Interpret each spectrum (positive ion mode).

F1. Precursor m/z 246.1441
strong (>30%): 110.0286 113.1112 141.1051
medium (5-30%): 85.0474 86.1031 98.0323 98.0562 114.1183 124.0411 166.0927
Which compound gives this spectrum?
Ion formula C10H20N3O4+; adduct and structure open. This scan alone may not settle the call. Much of the strong signal is not assigned to this ion. Observed at 61 s.

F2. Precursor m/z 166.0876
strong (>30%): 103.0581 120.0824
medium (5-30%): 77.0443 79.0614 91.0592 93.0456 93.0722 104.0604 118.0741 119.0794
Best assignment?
Tentative composition C9H12NO2+. Much of the strong signal is not assigned to this ion. Observed at 61 s.

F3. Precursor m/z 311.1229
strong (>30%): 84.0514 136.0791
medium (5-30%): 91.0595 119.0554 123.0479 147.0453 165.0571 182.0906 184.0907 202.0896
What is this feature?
Tentative composition C14H19N2O6+. Much of the strong signal is not assigned to this ion. Observed at 61 s.

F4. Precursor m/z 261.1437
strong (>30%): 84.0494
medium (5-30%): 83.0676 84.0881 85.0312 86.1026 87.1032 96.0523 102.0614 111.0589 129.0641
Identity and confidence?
Tentative composition C11H21N2O5+. This scan alone may not settle the call. Much of the strong signal is not assigned to this ion. Observed at 78 s.

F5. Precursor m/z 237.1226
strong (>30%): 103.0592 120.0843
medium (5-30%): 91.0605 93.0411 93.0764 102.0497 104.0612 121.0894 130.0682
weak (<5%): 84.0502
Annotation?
Ion C12H17N2O3+, likely [M+H]+ of C12H16N2O3; structure open. Much of the strong signal is not assigned to this ion. Observed at 85 s.

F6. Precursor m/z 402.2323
strong (>30%): 144.0674 [C9H8N2+•] 255.0956 [C9H13N5O4+•]
medium (5-30%): 84.0527 86.1002 131.1187 [C6H15N2O+] 145.0711 161.0931 [C6H13N2O3+] 254.1162 271.1382 272.1267
What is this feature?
Ion C17H32N5O6+, likely [M+H]+ of C17H31N5O6; structure open. Likely class: Polypeptides. Estimated probability 0.72. Observed at 133 s.
Structure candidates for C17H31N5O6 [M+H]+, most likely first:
- CCC(C)C(N)C(=O)NC(CCC(N)=O)C(=O)NC(CCC(N)=O)C(=O)OC (in silico) 0.08
- COC(=O)C(CCC(N)=O)NC(=O)C(CCC(N)=O)NC(=O)C(N)CC(C)C (in silico) 0.07
- not listed 0.85

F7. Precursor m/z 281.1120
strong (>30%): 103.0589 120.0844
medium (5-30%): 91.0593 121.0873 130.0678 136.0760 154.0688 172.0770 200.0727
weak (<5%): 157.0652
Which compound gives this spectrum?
Ion formula C13H17N2O5+; adduct and structure open. This scan alone may not settle the call. Much of the strong signal is not assigned to this ion. Observed at 136 s.

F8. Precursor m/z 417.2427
strong (>30%): 86.1013 116.0748 175.1198 [C6H15N4O2+] 417.2446 [C17H33N6O6+ (precursor)]
medium (5-30%): 112.0902 129.1053 156.1119 158.0920 [C6H12N3O2+] 173.1309 271.1777 [C12H23N4O3+]
Which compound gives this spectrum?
Ion C17H33N6O6+, likely [M+H]+ of C17H32N6O6; structure open. This scan alone may not settle the call. Estimated probability 0.90. Observed at 142 s.
Structure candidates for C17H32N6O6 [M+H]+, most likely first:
- CC(C)CC(NC(=O)CCC(N)C(=O)O)C(=O)NC(CCCN=C(N)N)C(=O)O 0.16
- glutamylleucylarginine, CC(C)CC(NC(=O)C(N)CCC(=O)O)C(=O)NC(CCCN=C(N)N)C(=O)O 0.04
- not listed 0.80

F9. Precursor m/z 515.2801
strong (>30%): 141.1059 147.0787 [C8H9N3+•] 169.0986 234.1074 282.1806 [C14H24N3O3+]
medium (5-30%): 130.0514 211.1129 [C15H15O+] 351.2046 369.2148 [C17H29N4O5+] 515.2791 [C22H39N6O8+ (precursor)]
Which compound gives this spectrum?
Ion C22H39N6O8+, likely [M+H]+ of C22H38N6O8; structure open. Likely class: Polypeptides. Estimated probability 0.95. Observed at 148 s.

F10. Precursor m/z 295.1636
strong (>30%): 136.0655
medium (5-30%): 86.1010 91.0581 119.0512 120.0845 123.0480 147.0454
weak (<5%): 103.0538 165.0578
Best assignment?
Ion formula C15H23N2O4+; adduct and structure open. This scan alone may not settle the call. Much of the strong signal is not assigned to this ion. Observed at 155 s.

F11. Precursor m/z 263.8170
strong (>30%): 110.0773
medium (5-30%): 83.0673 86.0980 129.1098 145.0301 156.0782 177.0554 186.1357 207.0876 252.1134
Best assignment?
Tentative composition C3BrKNO2S2+. Much of the strong signal is not assigned to this ion. Observed at 155 s.

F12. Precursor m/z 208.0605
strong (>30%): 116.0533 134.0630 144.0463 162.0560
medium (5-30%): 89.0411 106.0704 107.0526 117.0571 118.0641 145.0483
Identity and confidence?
Tentative composition C10H10NO4+. This ion alone may not settle the call. Much of the strong signal is not assigned to this ion. Observed at 169 s.

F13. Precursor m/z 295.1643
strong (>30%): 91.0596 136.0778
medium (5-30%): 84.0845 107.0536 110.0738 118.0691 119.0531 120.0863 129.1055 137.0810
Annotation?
Ion formula C15H23N2O4+; adduct and structure open. This scan alone may not settle the call. Much of the strong signal is not assigned to this ion. Observed at 177 s.

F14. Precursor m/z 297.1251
strong (>30%): 103.0588 120.0835 [C5H14NS+]
medium (5-30%): 86.1008 110.0783 121.0828 129.1057 133.0349 136.0764 [C8H10NO+] 203.0923 211.1483
Annotation?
Ion C14H21N2O3S+, likely [M+H]+ of C14H20N2O3S; structure open. Estimated probability 0.77. Observed at 184 s.

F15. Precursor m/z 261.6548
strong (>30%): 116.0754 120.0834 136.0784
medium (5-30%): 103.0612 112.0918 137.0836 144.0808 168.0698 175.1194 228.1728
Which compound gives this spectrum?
No formula scored well. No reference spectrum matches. Observed at 184 s.

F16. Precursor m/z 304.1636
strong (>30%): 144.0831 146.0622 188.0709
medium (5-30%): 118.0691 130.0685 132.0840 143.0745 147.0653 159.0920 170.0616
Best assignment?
Ion formula C16H22N3O3+; adduct and structure open. This scan alone may not settle the call. Much of the strong signal is not assigned to this ion. Observed at 191 s.

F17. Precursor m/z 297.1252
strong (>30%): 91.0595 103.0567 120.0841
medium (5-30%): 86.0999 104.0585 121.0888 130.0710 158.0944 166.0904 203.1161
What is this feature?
Ion C14H21N2O3S+, likely [M+H]+ of C14H20N2O3S; structure open. Observed at 193 s.

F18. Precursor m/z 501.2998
strong (>30%): 128.0843 129.0686 146.0944 211.1199 [C9H15N4O2+] 212.1040 [C9H14N3O3+] 239.1137 240.0986 [C10H14N3O4+] 257.1231
medium (5-30%): 197.1296 [C10H17N2O2+] 483.2875
What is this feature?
Ion C22H41N6O7+, likely [M+H]+ of C22H40N6O7; structure open. Likely class: Polypeptides. Estimated probability 0.89. Observed at 197 s.

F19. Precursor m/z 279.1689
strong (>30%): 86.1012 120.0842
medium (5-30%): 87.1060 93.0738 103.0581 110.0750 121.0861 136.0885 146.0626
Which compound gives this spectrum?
Ion formula C15H23N2O3+; adduct and structure open. Much of the strong signal is not assigned to this ion. Observed at 198 s.

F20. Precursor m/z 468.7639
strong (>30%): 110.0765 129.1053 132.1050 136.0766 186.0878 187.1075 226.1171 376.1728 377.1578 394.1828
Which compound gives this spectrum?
By mass alone: 136.0766 C8H10NO+. No formula scored well. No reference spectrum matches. Observed at 206 s.

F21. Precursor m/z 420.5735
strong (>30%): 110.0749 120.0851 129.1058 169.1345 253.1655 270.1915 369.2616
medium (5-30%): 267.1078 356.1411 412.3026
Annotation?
By mass alone: 169.1345 C9H17N2O+. No formula scored well. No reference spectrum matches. Observed at 206 s.

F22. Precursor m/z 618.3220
strong (>30%): 120.0838 129.1051 217.1330 [C13H17N2O+] 243.1077 [C8H19O8+] 245.1286 [C14H17N2O2+] 359.1682 [C13H23N6O6+]
medium (5-30%): 242.1492 243.1362 [C12H15N6+] 339.1647 540.0058
Identity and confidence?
Ion C29H44N7O8+, likely [M+H]+ of C29H43N7O8; structure open. This scan alone may not settle the call. Estimated probability 0.79. Observed at 208 s.

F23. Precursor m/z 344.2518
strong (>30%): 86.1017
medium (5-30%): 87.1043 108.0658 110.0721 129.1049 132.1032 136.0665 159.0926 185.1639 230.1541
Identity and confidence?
Tentative composition C17H34N3O4+. This scan alone may not settle the call. Much of the strong signal is not assigned to this ion. Observed at 210 s.

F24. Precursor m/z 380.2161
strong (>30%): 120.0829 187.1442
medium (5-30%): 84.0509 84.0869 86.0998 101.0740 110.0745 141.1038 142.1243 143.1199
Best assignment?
Ion formula C19H30N3O5+; adduct and structure open. This scan alone may not settle the call. Much of the strong signal is not assigned to this ion. Observed at 211 s.

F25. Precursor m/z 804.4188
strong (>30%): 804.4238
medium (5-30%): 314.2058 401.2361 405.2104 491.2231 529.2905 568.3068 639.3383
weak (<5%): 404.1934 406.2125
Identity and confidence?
No formula scored well. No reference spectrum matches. Observed at 218 s.

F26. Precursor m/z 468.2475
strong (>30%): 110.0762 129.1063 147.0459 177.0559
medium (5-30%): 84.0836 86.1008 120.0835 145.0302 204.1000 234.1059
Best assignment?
Tentatively COc1cc(C=CC(=O)NCCCCNCCCNC(=O)C=Cc2ccc(O)cc2)ccc1O or a related isomer (C26H33N3O5, [M+H]+). Much of the strong signal is not assigned to this ion. Observed at 220 s.

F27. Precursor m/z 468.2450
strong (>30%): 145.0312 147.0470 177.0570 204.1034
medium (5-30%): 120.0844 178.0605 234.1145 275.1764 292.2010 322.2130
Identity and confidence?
Ion formula C26H34N3O5+; adduct and structure open. This scan alone may not settle the call. Observed at 222 s.

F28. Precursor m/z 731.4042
strong (>30%): 261.1186 505.2386
medium (5-30%): 129.1047 217.1319 244.0934 245.1281 [C14H17N2O2+] 359.1715 360.1625 [C12H22N7O6+] 488.1970 [C17H28N8O9+•] 506.2448
Identity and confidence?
Ion C35H55N8O9+, likely [M+H]+ of C35H54N8O9; structure open. Likely class: Polypeptides. This scan alone may not settle the call. Estimated probability 0.86. Observed at 224 s.

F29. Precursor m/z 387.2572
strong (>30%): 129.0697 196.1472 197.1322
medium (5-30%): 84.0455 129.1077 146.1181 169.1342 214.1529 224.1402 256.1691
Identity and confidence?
By mass alone: 169.1342 C9H17N2O+, 146.1181 C7H16NO2+, 129.0697 C10H9+. No formula scored well. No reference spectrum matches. Observed at 225 s.

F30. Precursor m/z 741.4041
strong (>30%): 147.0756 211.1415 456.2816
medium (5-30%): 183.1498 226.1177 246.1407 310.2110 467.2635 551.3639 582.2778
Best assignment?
No formula scored well. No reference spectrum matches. Observed at 228 s.

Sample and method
Source: Mus musculus
Acquired on: maXis 4G
Extract: methanol-water (7:3)
Material: stomach
Treatment: PLT bile acid gavage
Study: Bile acids gavage experiment
Repository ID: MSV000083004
